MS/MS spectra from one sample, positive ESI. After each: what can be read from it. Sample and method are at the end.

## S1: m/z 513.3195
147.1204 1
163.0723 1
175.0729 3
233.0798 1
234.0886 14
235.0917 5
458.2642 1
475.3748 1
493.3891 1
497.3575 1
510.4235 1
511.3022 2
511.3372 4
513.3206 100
Tentative composition C29H46NaO6+. This scan alone may not settle the call. Estimated probability 0.74. Observed at 9.9 min.
Assigned peaks: 163.0723: C8H12NaO2+ | 175.0729: C9H12NaO2+ | 513.3206: precursor

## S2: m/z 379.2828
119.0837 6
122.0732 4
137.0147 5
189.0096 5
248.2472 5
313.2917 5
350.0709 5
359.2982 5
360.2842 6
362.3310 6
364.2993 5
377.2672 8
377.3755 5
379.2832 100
Tentative composition C21H40NaO4+. This scan alone may not settle the call. Observed at 9.9 min.

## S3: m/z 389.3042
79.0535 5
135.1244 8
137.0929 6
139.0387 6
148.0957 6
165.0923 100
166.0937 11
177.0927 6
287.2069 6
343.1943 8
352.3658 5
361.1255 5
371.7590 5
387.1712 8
Tentative composition C25H41O3+. Estimated probability 0.67. Observed at 10.0 min.
Assigned peaks: 79.0535: C6H7+ | 139.0387: C7H7O3+ | 165.0923: C10H13O2+ | 177.0927: C11H13O2+
Chance of each structure for C25H40O3 [M+H]+: 21% CC(=O)C(C)CCCC(C)CCCC1(C)CCc2c(C)c(O)c(C)c(C)c2O1 | 79% something else

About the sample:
Species: Mus musculus
Mass spectrometer: maXis
This injection: extract: ethanol-water (9:1); method: reverse phase C18, ESI positive, maXis Impact HD; antibiotics: none; strain: C57Bl/6; material: feces; time: 11 months; genotype: Rag1 knockout; health: NASH, obese, no b or t cells; treatment: high-fat diet
Data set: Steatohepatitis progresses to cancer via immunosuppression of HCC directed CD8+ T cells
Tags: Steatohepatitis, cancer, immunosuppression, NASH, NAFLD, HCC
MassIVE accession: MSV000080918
